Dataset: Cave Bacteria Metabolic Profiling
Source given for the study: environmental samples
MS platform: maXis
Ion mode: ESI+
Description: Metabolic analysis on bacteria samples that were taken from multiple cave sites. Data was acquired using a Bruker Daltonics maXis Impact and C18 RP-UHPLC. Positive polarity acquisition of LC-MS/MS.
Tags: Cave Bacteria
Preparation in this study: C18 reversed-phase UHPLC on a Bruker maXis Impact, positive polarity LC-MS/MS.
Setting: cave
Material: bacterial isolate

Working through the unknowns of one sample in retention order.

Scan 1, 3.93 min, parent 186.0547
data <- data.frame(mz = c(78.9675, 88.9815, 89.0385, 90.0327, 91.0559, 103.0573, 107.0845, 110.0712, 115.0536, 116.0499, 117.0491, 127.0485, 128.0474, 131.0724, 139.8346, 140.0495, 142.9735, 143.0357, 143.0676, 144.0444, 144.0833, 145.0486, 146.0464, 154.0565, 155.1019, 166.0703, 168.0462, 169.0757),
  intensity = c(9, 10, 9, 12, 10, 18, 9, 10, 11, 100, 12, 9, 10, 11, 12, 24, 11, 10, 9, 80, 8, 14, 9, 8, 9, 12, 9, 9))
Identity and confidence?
C11H8NO2+; most likely C11H7NO2 as [M+H]+. No structure assigned. Estimated probability 0.83.
Assigned peaks: 89.0385 C7H5+ (C4H3NO2 lost) | 90.0327 C6H4N+ (C5H4O2 lost) | 115.0536 C9H7+ (C2HNO2 lost) | 116.0499 C8H6N+ (C3H2O2 lost) | 140.0495 C10H6N+ (CH2O2 lost) | 144.0444 C9H6NO+ (C2H2O lost) | 168.0462 C11H6NO+ (H2O lost)
Chance of each structure for C11H7NO2 [M+H]+: [1,4]dioxino[2,3-c]quinoline, C1=COc2c(cnc3ccccc23)O1 20% | 3-(1H-indol-3-yl)prop-1-ene-1,3-dione, O=C=CC(=O)c1c[nH]c2ccccc12 3% | other 77%

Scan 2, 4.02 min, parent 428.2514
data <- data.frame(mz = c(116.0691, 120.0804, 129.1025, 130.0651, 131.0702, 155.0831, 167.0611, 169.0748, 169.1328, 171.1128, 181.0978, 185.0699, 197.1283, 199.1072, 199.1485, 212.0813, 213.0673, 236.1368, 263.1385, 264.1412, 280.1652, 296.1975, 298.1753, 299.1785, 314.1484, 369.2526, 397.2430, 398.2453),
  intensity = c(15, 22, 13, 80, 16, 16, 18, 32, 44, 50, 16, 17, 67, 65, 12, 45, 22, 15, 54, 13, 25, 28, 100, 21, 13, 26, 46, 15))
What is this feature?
Low-mass fragments fit 116.0691 C5H10NO2+.

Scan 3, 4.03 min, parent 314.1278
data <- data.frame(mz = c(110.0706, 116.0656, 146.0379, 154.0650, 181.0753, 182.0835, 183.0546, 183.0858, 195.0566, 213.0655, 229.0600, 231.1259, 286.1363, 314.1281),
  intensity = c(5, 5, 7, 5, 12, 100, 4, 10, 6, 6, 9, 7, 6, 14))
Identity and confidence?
[M+H]+ of C20H15N3O; best candidate, uncertain: 3-(9H-pyrido[3,4-b]indol-1-ylmethyl)-1,3-dihydroindol-2-one, O=C1Nc2ccccc2C1Cc1nccc2c1[nH]c1ccccc12. This scan alone may not settle the call. Estimated probability 0.60.
Assigned peaks: 110.0706 C5H8N3+ | 154.0650 C11H8N+ | 181.0753 C12H9N2+ | 183.0546 C11H7N2O+ | 195.0566 C12H7N2O+ | 286.1363 C19H16N3+ (CO lost) | 314.1281 C20H16N3O+ (precursor)
Chance of each structure for C20H15N3O [M+H]+: 3-(9H-pyrido[3,4-b]indol-1-ylmethyl)-1,3-dihydroindol-2-one, O=C1Nc2ccccc2C1Cc1nccc2c1[nH]c1ccccc12 60% | other 40%

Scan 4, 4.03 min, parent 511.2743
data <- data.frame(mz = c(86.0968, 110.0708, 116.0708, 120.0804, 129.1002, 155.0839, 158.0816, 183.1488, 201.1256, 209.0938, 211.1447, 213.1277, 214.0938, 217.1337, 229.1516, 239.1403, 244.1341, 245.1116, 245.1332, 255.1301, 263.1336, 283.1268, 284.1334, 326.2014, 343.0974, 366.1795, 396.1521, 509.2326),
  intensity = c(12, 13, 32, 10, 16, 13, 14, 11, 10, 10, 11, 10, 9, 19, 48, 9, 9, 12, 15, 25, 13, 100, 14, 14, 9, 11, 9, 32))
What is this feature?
C24H39N4O8+; most likely C24H38N4O8 as [M+H]+. No structure assigned. This scan alone may not settle the call. Estimated probability 0.73.
Assigned peaks: 86.0968 C5H12N+ | 110.0708 C5H8N3+ | 116.0708 C5H10NO2+ | 120.0804 C8H10N+ | 155.0839 C12H11+ | 158.0816 C7H12NO3+ | 183.1488 C10H19N2O+ | 211.1447 C11H19N2O2+ | 213.1277 C15H17O+ | 214.0938 C6H16NO7+ | 217.1337 C13H17N2O+ | 239.1403 C12H19N2O3+ | 244.1341 C15H18NO2+ | 245.1332 C19H17+ | 255.1301 C7H19N4O6+ | 263.1336 C9H19N4O5+ | 284.1334 C10H22NO8+ | 366.1795 C21H24N3O3+

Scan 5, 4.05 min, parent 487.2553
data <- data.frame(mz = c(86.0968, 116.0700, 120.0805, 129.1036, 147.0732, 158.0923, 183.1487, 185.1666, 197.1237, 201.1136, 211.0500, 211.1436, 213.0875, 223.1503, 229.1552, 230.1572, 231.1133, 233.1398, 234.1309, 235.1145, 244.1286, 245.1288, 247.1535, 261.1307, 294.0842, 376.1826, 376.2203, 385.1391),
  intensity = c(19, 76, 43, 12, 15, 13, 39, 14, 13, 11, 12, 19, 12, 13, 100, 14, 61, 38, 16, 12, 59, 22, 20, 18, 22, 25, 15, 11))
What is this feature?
The ion is C25H35N4O6+. This scan alone may not settle the call. Estimated probability 0.92.
Assigned peaks: 86.0968 C5H12N+ | 116.0700 C5H10NO2+ | 120.0805 C8H10N+ | 129.1036 C6H13N2O+ | 158.0923 C6H12N3O2+ | 183.1487 C10H19N2O+ | 185.1666 C10H21N2O+ | 197.1237 C5H17N4O4+ | 211.0500 C12H7N2O2+ | 211.1436 C11H19N2O2+ | 213.0875 C9H13N2O4+ | 223.1503 C17H19+ | 229.1552 C11H21N2O3+ | 231.1133 C13H15N2O2+ | 235.1145 C17H15O+ | 244.1286 C10H18N3O4+ | 245.1288 C14H17N2O2+ | 261.1307 C12H21O6+ | 376.1826 C19H26N3O5+ | 376.2203 C20H30N3O4+ | 385.1391 C20H21N2O6+

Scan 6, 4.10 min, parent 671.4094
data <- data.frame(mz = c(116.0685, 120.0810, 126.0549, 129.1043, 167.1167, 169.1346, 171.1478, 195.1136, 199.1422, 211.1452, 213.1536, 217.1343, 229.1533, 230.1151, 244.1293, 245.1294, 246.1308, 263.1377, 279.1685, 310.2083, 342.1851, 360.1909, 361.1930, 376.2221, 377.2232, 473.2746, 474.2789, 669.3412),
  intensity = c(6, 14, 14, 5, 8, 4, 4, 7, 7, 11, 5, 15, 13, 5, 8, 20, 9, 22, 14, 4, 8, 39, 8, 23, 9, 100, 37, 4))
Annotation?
[M+H]+ of C35H54N6O7; a weak lead is CC(C)CC(NC(=O)C(Cc1ccccc1)NC(=O)C1CCCN1C(=O)C1CCCN1C(=O)C(NC(=O)C(N)C(C)C)C(C)C)C(=O)O or something close to it. Estimated probability 0.55.
Assigned peaks: 120.0810 C8H10N+ | 126.0549 C6H8NO2+ | 169.1346 C9H17N2O+ | 195.1136 C10H15N2O2+ | 211.1452 C11H19N2O2+ | 217.1343 C13H17N2O+ | 229.1533 C11H21N2O3+ | 244.1293 C10H18N3O4+ | 245.1294 C14H17N2O2+ | 310.2083 C11H28N5O5+
Chance of each structure for C35H54N6O7 [M+H]+: CC(C)CC(NC(=O)C(Cc1ccccc1)NC(=O)C1CCCN1C(=O)C1CCCN1C(=O)C(NC(=O)C(N)C(C)C)C(C)C)C(=O)O 55% | CCC(C)C(NC(=O)C(Cc1ccccc1)NC(=O)C1CCCN1C(=O)C1CCCN1C(=O)C(NC(=O)C(N)C(C)C)C(C)C)C(=O)O (in silico) 5% | other 40%

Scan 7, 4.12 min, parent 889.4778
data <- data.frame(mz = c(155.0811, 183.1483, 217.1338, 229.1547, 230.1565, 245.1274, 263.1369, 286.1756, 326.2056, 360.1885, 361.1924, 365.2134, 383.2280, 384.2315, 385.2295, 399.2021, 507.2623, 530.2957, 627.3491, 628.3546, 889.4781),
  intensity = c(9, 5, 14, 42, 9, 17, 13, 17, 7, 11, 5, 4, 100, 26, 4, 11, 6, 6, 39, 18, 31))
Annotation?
[M+H]+ of C46H64N8O10; a weak lead is CCC(C)C(NC(=O)C1CCCN1C(=O)CNC(=O)C1CCCN1C(=O)C(Cc1ccccc1)NC(=O)C1CCCN1C(=O)C(Cc1ccc(O)cc1)NC(=O)C(N)C(C)C)C(=O)O or something close to it. Class: Carboxylic acids and derivatives. Estimated probability 0.51.
Assigned peaks: 155.0811 C7H11N2O2+ | 183.1483 C10H19N2O+ | 217.1338 C13H17N2O+ | 889.4781 C46H65N8O10+ (precursor)
Chance of each structure for C46H64N8O10 [M+H]+: CCC(C)C(NC(=O)C1CCCN1C(=O)CNC(=O)C1CCCN1C(=O)C(Cc1ccccc1)NC(=O)C1CCCN1C(=O)C(Cc1ccc(O)cc1)NC(=O)C(N)C(C)C)C(=O)O 38% | other 62%

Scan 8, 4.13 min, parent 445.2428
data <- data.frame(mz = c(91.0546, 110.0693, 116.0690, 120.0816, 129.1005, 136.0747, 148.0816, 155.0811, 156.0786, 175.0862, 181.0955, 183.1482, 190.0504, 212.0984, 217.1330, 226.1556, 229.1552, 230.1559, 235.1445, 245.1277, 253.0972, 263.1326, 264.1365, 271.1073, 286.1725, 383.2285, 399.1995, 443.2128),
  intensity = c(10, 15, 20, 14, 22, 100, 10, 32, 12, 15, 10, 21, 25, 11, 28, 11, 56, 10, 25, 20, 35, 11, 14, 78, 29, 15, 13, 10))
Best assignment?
Mass differences fit C2H6O to 399.1995. Low-mass fragments fit 116.0690 C5H10NO2+.

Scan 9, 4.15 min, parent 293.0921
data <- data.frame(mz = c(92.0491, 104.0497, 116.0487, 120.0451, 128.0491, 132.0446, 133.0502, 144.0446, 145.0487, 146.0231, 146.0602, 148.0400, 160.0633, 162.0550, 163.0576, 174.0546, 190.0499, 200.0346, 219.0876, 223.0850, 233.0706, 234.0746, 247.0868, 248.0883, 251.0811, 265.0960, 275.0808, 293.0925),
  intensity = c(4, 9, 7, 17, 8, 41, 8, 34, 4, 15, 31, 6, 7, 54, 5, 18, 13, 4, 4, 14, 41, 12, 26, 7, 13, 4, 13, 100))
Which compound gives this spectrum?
C17H13N2O3+; most likely C17H12N2O3 as [M+H]+. No structure assigned. Estimated probability 0.88.
Assigned peaks: 92.0491 C6H6N+ | 104.0497 C7H6N+ | 116.0487 C8H6N+ | 120.0451 C7H6NO+ | 128.0491 C9H6N+ | 132.0446 C8H6NO+ | 144.0446 C9H6NO+ | 146.0602 C9H8NO+ | 148.0400 C8H6NO2+ | 162.0550 C9H8NO2+ | 174.0546 C10H8NO2+ | 190.0499 C10H8NO3+ | 200.0346 C11H6NO3+ (C6H7N lost) | 223.0850 C14H11N2O+ (C3H2O2 lost) | 233.0706 C15H9N2O+ (C2H4O2 lost) | 247.0868 C16H11N2O+ (CH2O2 lost) | 251.0811 C15H11N2O2+ (C2H2O lost) | 265.0960 C16H13N2O2+ (CO lost) | 275.0808 C17H11N2O2+ (H2O lost) | 293.0925 C17H13N2O3+ (precursor)
Chance of each structure: O=C1CC2(O)c3ccccc3N3C(=O)c4ccccc4N1C32 as [M+H]+ 18% | 2-[(2,5-dioxo-1-phenylpyrrolidin-3-yl)amino]benzoic acid, O=C(O)c1ccccc1NC1CC(=O)N(c2ccccc2)C1=O as [M+H-H2O]+ 7% | 3-(1,2-benzoxazol-3-yl)-1-phenylpyrrolidine-2,5-dione, O=C1CC(c2noc3ccccc23)C(=O)N1c1ccccc1 as [M+H]+ 4% | other 71%

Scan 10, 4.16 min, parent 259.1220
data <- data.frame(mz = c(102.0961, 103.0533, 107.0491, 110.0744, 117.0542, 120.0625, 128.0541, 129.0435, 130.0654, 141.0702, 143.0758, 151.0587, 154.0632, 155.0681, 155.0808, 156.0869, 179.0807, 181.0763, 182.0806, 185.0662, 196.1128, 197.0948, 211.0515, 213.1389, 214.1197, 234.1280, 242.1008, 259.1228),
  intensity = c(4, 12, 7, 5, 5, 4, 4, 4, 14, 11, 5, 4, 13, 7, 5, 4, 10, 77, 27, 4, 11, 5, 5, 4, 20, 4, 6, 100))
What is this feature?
C18H15N2+; most likely C18H14N2 as [M+H]+. No structure assigned. This scan alone may not settle the call. Estimated probability 0.93.
Assigned peaks: 103.0533 C8H7+ | 129.0435 C8H5N2+ | 130.0654 C9H8N+ | 141.0702 C11H9+ | 181.0763 C12H9N2+ (C6H6 lost) | 259.1228 C18H15N2+ (precursor)
Chance of each structure for C18H14N2 [M+H]+: 1-benzyl-9H-pyrido[3,4-b]indole, c1ccc(Cc2nccc3c2[nH]c2ccccc23)cc1 15% | Marinoquinoline C, c1ccc(Cc2nc3ccccc3c3cc[nH]c23)cc1 6% | other 79%

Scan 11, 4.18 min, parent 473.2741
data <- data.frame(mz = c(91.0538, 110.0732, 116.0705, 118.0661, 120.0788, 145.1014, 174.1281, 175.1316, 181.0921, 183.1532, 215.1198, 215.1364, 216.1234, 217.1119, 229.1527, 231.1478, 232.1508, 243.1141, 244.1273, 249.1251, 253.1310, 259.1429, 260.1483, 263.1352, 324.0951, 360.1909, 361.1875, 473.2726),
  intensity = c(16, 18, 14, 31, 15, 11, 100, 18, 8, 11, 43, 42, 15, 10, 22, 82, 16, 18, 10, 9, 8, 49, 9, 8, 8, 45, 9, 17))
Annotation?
Low-mass fragments fit 116.0705 C5H10NO2+.

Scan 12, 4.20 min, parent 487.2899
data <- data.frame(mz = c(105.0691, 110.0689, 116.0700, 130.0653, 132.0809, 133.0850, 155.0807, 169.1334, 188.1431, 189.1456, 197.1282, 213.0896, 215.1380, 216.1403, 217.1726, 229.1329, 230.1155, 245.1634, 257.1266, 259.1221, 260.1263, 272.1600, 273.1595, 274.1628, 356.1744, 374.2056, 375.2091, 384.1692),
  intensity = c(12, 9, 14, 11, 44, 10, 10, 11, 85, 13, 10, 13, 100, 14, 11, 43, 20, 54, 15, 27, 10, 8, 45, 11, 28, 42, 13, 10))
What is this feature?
C26H39N4O5+; most likely C26H38N4O5 as [M+H]+. No structure assigned. Estimated probability 0.74.
Assigned peaks: 105.0691 C8H9+ | 116.0700 C5H10NO2+ | 130.0653 C9H8N+ | 132.0809 C9H10N+ | 155.0807 C7H11N2O2+ | 169.1334 C9H17N2O+ | 188.1431 C13H18N+ | 197.1282 C10H17N2O2+ | 215.1380 C10H19N2O3+ | 217.1726 C14H21N2+ | 229.1329 C14H17N2O+ | 272.1600 C12H22N3O4+ | 273.1595 C16H21N2O2+ | 356.1744 C23H22N3O+ | 374.2056 C20H28N3O4+

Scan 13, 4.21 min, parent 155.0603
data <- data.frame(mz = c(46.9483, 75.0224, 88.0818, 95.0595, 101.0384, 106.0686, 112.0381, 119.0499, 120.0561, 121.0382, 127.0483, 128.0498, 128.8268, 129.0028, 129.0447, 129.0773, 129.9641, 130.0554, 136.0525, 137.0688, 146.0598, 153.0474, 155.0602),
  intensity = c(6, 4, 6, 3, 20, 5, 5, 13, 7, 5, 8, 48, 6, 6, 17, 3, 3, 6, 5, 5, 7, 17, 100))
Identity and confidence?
Ion formula probably C10H7N2+. This scan alone may not settle the call.

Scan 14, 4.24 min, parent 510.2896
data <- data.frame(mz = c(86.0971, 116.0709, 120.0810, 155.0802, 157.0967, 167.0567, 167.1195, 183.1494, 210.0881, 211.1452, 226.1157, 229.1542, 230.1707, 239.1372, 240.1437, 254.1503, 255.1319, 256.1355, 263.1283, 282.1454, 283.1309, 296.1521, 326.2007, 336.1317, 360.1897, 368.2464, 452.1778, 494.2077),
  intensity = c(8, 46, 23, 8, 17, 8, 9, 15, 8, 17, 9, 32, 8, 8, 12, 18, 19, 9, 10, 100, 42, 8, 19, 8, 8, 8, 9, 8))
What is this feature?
Low-mass fragments fit 116.0709 C5H10NO2+, 86.0971 C5H12N+.

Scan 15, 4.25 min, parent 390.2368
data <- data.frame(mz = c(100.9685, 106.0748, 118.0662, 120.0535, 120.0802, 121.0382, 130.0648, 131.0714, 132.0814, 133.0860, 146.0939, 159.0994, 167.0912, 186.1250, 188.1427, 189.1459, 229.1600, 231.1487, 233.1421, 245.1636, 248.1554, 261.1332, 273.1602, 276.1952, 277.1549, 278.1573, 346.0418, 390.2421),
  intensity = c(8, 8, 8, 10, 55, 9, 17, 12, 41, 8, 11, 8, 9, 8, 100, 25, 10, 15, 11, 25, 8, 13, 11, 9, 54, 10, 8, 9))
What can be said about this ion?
Ion formula probably C21H32N3O4+. Estimated probability 0.78.
Assigned peaks: 118.0662 C8H8N+ | 120.0802 C8H10N+ | 121.0382 C6H5N2O+ | 130.0648 C9H8N+ | 131.0714 C6H11O3+ | 132.0814 C9H10N+ | 186.1250 C8H16N3O2+ | 188.1427 C13H18N+ | 229.1600 C16H21O+ | 231.1487 C14H19N2O+ | 245.1636 C15H21N2O+ | 273.1602 C16H21N2O2+ | 277.1549 C15H21N2O3+ | 390.2421 C21H32N3O4+ (precursor)

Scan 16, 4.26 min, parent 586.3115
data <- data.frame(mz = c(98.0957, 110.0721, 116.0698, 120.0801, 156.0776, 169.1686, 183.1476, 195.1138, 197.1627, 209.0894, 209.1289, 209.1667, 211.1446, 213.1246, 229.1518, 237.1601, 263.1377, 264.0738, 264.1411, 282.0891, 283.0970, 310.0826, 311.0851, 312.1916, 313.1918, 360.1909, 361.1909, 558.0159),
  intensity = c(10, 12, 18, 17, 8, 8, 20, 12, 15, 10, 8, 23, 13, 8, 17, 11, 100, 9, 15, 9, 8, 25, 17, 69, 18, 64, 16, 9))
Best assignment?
C26H44N5O10+; most likely C26H43N5O10 as [M+H]+. No structure assigned. This scan alone may not settle the call. Estimated probability 0.71.
Assigned peaks: 98.0957 C6H12N+ | 110.0721 C5H8N3+ | 116.0698 C5H10NO2+ | 120.0801 C8H10N+ | 156.0776 C6H10N3O2+ | 169.1686 C10H21N2+ | 195.1138 C10H15N2O2+ | 209.0894 C5H13N4O5+ | 209.1289 C11H17N2O2+ | 209.1667 C12H21N2O+ | 211.1446 C11H19N2O2+ | 213.1246 C10H17N2O3+ | 237.1601 C13H21N2O2+ | 310.0826 C16H12N3O4+

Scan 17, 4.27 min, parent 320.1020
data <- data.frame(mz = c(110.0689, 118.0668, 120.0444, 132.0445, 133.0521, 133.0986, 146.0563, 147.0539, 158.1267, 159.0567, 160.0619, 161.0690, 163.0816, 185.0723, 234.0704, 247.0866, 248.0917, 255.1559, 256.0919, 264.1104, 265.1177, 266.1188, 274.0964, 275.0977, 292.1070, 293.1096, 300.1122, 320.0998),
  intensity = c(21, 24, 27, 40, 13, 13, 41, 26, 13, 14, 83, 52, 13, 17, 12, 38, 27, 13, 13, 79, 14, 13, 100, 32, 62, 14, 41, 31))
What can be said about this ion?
Reads as calcium adduct ion (CaC12H21N2O4Na+). Estimated probability 0.50.

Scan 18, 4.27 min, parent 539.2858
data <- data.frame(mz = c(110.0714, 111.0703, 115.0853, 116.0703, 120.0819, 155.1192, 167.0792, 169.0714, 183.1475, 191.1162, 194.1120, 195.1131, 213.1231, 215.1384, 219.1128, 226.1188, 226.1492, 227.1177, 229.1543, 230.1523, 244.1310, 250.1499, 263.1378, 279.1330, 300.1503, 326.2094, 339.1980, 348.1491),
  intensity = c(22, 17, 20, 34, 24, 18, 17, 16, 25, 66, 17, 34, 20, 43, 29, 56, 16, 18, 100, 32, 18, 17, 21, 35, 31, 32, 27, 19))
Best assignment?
Low-mass fragments fit 116.0703 C5H10NO2+, 115.0853 C5H11N2O+.

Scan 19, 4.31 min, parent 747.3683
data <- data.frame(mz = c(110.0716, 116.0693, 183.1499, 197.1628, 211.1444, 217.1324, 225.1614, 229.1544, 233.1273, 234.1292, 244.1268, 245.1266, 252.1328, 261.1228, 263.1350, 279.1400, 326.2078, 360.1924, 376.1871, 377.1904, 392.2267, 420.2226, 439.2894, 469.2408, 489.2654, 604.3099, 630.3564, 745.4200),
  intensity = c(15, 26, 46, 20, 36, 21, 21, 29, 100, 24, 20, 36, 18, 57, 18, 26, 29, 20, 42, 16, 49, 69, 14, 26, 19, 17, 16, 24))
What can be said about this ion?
C39H51N6O9+; most likely C39H50N6O9 as [M+H]+. No structure assigned. Class: Polypeptides. This scan alone may not settle the call. Estimated probability 0.88.
Assigned peaks: 110.0716 C5H8N3+ | 183.1499 C10H19N2O+ | 211.1444 C11H19N2O2+ | 217.1324 C13H17N2O+ | 229.1544 C11H21N2O3+ | 261.1228 C14H17N2O3+ | 263.1350 C9H19N4O5+ | 326.2078 C16H28N3O4+ | 604.3099 C33H42N5O6+
